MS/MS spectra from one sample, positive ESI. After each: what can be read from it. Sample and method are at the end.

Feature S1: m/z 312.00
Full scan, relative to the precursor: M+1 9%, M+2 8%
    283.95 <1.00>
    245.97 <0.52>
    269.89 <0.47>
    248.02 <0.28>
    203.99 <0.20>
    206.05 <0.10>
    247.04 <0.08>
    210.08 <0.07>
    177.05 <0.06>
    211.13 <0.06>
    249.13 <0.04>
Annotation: Reads as inorganic or metal-containing ion. This scan alone may not settle the call. Observed at 4.0 min. CE 35.

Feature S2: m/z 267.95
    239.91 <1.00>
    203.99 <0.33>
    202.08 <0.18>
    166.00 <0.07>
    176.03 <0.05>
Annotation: Reads as inorganic or metal-containing ion. This scan alone may not settle the call. Observed at 3.9 min. CE 35.

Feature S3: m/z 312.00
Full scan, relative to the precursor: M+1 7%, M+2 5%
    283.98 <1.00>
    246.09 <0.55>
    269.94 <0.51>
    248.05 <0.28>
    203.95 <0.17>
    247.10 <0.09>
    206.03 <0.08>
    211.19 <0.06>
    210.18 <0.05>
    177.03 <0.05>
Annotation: Reads as inorganic or metal-containing ion. This scan alone may not settle the call. Observed at 4.0 min. CE 35.

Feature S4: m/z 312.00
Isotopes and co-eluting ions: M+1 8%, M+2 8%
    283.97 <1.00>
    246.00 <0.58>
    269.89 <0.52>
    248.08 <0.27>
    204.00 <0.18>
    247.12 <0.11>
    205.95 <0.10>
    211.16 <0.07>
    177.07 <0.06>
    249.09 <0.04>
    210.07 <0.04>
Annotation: Reads as inorganic or metal-containing ion. This scan alone may not settle the call. Observed at 4.0 min. CE 35.

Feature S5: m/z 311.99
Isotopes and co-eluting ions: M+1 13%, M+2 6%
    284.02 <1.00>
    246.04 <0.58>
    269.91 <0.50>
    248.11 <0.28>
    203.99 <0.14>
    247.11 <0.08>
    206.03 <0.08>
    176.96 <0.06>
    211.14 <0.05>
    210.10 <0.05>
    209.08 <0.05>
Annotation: Reads as inorganic or metal-containing ion. This scan alone may not settle the call. Observed at 3.9 min. CE 35.

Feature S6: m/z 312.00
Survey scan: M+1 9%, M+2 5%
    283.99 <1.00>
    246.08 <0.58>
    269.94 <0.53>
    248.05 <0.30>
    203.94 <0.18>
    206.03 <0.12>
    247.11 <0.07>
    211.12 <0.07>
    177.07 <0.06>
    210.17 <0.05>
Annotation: Reads as inorganic or metal-containing ion. This scan alone may not settle the call. Observed at 3.8 min. CE 35.

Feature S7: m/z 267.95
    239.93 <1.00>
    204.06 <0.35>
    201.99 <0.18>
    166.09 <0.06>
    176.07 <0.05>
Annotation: Reads as inorganic or metal-containing ion. Observed at 3.9 min. CE 35.

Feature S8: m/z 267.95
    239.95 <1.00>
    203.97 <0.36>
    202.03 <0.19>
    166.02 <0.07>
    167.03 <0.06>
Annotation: Reads as inorganic or metal-containing ion. This scan alone may not settle the call. Observed at 4.0 min. CE 35.

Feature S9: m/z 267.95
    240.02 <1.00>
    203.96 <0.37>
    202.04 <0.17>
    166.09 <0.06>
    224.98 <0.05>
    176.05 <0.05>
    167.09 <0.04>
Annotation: Reads as inorganic or metal-containing ion. This scan alone may not settle the call. Observed at 3.8 min. CE 35.

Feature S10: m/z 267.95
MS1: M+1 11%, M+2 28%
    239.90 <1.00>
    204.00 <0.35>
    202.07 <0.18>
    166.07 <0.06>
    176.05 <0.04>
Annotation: Reads as inorganic or metal-containing ion. This scan alone may not settle the call. Observed at 3.8 min. CE 35.

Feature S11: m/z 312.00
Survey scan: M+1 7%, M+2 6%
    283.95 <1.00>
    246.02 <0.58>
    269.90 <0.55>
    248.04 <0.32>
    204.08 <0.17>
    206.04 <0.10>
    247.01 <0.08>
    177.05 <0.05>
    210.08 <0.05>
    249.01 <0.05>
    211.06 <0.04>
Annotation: Reads as metal adduct ion. This scan alone may not settle the call. Observed at 3.9 min. CE 35.

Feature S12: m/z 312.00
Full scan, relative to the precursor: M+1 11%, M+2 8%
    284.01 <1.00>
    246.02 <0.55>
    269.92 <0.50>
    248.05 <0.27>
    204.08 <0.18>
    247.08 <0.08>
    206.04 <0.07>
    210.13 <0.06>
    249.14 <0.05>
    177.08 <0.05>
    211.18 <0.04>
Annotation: Reads as metal adduct ion. This scan alone may not settle the call. Observed at 3.8 min. CE 35.

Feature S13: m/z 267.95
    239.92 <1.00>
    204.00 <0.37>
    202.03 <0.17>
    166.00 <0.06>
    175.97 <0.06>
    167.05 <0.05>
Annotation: Reads as inorganic or metal-containing ion. This scan alone may not settle the call. Observed at 4.0 min. CE 35.

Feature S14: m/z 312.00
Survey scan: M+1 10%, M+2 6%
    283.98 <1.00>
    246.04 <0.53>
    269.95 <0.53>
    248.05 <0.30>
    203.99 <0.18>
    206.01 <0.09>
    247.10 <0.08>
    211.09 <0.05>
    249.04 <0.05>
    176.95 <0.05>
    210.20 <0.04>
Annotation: Reads as inorganic or metal-containing ion. This scan alone may not settle the call. Observed at 4.0 min. CE 35.

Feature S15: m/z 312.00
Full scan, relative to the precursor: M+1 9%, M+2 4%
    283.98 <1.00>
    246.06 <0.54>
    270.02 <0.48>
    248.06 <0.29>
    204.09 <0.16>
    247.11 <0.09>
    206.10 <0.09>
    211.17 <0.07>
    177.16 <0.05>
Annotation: Reads as inorganic or metal-containing ion. This scan alone may not settle the call. Observed at 4.1 min. CE 35.

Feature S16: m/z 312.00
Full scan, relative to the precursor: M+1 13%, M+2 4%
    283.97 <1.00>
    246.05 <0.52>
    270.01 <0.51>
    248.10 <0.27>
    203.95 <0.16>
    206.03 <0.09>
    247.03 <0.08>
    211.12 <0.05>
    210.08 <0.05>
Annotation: Reads as inorganic or metal-containing ion. This scan alone may not settle the call. Observed at 4.2 min. CE 35.

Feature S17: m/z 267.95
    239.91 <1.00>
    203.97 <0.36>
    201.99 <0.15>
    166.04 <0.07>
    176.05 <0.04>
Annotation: Reads as inorganic or metal-containing ion. This scan alone may not settle the call. Observed at 3.9 min. CE 35.

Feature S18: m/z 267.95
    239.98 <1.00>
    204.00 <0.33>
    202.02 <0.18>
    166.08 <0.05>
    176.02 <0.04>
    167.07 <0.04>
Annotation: Reads as inorganic or metal-containing ion. This scan alone may not settle the call. Observed at 4.0 min. CE 35.

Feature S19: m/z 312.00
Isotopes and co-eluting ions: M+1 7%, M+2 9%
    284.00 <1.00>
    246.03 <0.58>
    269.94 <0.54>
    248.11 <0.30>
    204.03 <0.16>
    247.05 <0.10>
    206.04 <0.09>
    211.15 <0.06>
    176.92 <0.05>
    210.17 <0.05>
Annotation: Reads as inorganic or metal-containing ion. This scan alone may not settle the call. Observed at 4.1 min. CE 35.

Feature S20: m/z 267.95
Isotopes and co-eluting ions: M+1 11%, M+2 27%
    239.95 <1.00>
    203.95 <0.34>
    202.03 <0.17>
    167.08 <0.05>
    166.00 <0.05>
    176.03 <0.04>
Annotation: Reads as inorganic or metal-containing ion. This scan alone may not settle the call. Observed at 4.1 min. CE 35.

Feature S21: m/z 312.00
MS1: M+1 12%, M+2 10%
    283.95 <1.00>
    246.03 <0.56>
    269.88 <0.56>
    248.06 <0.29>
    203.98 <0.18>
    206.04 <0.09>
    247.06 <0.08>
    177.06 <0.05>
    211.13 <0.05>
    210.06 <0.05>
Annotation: Reads as inorganic or metal-containing ion. This scan alone may not settle the call. Observed at 4.2 min. CE 35.

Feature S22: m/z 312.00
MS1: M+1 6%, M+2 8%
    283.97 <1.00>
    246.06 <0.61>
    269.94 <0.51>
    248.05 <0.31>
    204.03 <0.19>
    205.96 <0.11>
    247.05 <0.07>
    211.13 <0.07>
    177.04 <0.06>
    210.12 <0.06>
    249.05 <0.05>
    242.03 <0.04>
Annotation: Reads as inorganic or metal-containing ion. This scan alone may not settle the call. Observed at 3.9 min. CE 35.

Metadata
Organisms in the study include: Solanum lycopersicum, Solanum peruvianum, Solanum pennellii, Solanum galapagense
MS platform: LTQ-FT (Thermo Fisher Scientific)
Sample metadata: cultivar: LA0372; organism: Solanum peruvianum; tissue: fruit
Project: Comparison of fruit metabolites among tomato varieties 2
